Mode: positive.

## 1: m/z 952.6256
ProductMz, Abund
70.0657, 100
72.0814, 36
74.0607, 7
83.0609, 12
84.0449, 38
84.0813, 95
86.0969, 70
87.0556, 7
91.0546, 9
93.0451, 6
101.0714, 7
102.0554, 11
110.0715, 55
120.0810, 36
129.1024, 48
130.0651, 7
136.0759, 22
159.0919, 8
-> Small ions: 159.0919 C10H11N2+, 130.0651 C9H8N+, 120.0810 C8H10N+, 110.0715 C5H8N3+, 102.0554 C4H8NO2+, 101.0714 C4H9N2O+, 93.0451 C5H5N2+, 91.0546 C7H7+, 87.0556 C3H7N2O+, 86.0969 C5H12N+, 84.0813 C5H10N+, 84.0449 C4H6NO+, 83.0609 C4H7N2+, 74.0607 C3H8NO+, 72.0814 C4H10N+, 70.0657 C4H8N+. Elutes at 363 s.

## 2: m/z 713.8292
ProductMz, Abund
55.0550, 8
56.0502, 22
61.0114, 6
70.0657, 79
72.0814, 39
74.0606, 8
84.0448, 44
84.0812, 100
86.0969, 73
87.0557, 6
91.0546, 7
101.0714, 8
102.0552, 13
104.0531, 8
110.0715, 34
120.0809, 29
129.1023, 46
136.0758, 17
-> Small ions: 120.0809 C8H10N+, 110.0715 C5H8N3+, 102.0552 C4H8NO2+, 101.0714 C4H9N2O+, 91.0546 C7H7+, 87.0557 C3H7N2O+, 86.0969 C5H12N+, 84.0812 C5H10N+, 84.0448 C4H6NO+, 74.0606 C3H8NO+, 72.0814 C4H10N+, 70.0657 C4H8N+, 56.0502 C3H6N+, 55.0550 C4H7+. Elutes at 363 s.

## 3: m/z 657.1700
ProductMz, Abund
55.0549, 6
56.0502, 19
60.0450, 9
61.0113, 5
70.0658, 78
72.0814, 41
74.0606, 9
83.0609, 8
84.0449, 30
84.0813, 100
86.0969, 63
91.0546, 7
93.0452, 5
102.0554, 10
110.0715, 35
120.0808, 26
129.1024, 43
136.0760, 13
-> Small ions: 136.0760 C8H10NO+, 120.0808 C8H10N+, 110.0715 C5H8N3+, 102.0554 C4H8NO2+, 93.0452 C5H5N2+, 91.0546 C7H7+, 86.0969 C5H12N+, 84.0813 C5H10N+, 84.0449 C4H6NO+, 83.0609 C4H7N2+, 74.0606 C3H8NO+, 72.0814 C4H10N+, 70.0658 C4H8N+, 60.0450 C2H6NO+, 56.0502 C3H6N+, 55.0549 C4H7+. Elutes at 364 s.

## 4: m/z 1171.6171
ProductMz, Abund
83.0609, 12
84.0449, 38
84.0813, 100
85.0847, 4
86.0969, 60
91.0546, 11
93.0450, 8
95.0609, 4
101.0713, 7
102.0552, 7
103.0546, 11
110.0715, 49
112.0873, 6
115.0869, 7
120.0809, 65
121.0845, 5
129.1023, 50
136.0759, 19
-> Small ions: 120.0809 C8H10N+, 115.0869 C5H11N2O+, 112.0873 C5H10N3+, 110.0715 C5H8N3+, 103.0546 C8H7+, 102.0552 C4H8NO2+, 101.0713 C4H9N2O+, 93.0450 C5H5N2+, 91.0546 C7H7+, 86.0969 C5H12N+, 84.0813 C5H10N+, 84.0449 C4H6NO+, 83.0609 C4H7N2+. Elutes at 365 s.

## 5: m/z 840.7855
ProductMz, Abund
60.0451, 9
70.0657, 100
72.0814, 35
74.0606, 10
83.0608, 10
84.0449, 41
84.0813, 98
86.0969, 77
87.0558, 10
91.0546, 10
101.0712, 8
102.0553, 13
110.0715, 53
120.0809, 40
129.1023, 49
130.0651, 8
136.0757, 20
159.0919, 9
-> Small ions: 159.0919 C10H11N2+, 130.0651 C9H8N+, 120.0809 C8H10N+, 110.0715 C5H8N3+, 102.0553 C4H8NO2+, 101.0712 C4H9N2O+, 91.0546 C7H7+, 87.0558 C3H7N2O+, 86.0969 C5H12N+, 84.0813 C5H10N+, 84.0449 C4H6NO+, 83.0608 C4H7N2+, 74.0606 C3H8NO+, 72.0814 C4H10N+, 70.0657 C4H8N+, 60.0451 C2H6NO+. Elutes at 365 s.

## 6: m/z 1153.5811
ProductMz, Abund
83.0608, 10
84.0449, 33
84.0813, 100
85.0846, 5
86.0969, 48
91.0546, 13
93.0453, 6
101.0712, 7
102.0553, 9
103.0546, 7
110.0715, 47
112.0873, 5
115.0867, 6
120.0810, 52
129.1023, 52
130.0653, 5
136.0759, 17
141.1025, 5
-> Small ions: 120.0810 C8H10N+, 115.0867 C5H11N2O+, 112.0873 C5H10N3+, 110.0715 C5H8N3+, 103.0546 C8H7+, 102.0553 C4H8NO2+, 101.0712 C4H9N2O+, 93.0453 C5H5N2+, 91.0546 C7H7+, 86.0969 C5H12N+, 84.0813 C5H10N+, 84.0449 C4H6NO+, 83.0608 C4H7N2+. Elutes at 366 s.

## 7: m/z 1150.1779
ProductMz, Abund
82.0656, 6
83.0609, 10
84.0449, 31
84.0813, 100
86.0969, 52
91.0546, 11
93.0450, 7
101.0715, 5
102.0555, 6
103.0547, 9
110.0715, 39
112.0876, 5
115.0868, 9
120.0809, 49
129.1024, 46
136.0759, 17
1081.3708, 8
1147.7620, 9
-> Small ions: 120.0809 C8H10N+, 115.0868 C5H11N2O+, 110.0715 C5H8N3+, 103.0547 C8H7+, 102.0555 C4H8NO2+, 101.0715 C4H9N2O+, 93.0450 C5H5N2+, 91.0546 C7H7+, 86.0969 C5H12N+, 84.0813 C5H10N+, 84.0449 C4H6NO+, 83.0609 C4H7N2+, 82.0656 C5H8N+. Elutes at 368 s.

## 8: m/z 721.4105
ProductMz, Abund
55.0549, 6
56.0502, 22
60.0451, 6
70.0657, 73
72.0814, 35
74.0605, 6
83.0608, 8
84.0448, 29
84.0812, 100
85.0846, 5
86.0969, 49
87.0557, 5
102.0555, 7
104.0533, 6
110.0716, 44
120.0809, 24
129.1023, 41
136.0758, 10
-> Small ions: 120.0809 C8H10N+, 110.0716 C5H8N3+, 102.0555 C4H8NO2+, 87.0557 C3H7N2O+, 86.0969 C5H12N+, 84.0812 C5H10N+, 84.0448 C4H6NO+, 83.0608 C4H7N2+, 74.0605 C3H8NO+, 72.0814 C4H10N+, 70.0657 C4H8N+, 60.0451 C2H6NO+, 56.0502 C3H6N+, 55.0549 C4H7+. Elutes at 368 s.

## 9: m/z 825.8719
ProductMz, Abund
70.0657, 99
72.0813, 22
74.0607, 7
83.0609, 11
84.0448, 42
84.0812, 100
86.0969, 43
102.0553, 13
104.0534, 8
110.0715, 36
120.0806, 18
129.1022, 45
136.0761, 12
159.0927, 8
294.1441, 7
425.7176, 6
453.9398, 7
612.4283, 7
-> Small ions: 136.0761 C8H10NO+, 120.0806 C8H10N+, 110.0715 C5H8N3+, 102.0553 C4H8NO2+, 86.0969 C5H12N+, 84.0812 C5H10N+, 84.0448 C4H6NO+, 83.0609 C4H7N2+, 74.0607 C3H8NO+, 72.0813 C4H10N+, 70.0657 C4H8N+. Elutes at 373 s.

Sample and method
Species: Golden Syrian hamster
MS platform: Q Exactive Plus
Treatment: no antibiotics
Method: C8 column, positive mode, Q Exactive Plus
Material: gut
Health: infected with Leishmania donovani
Dataset: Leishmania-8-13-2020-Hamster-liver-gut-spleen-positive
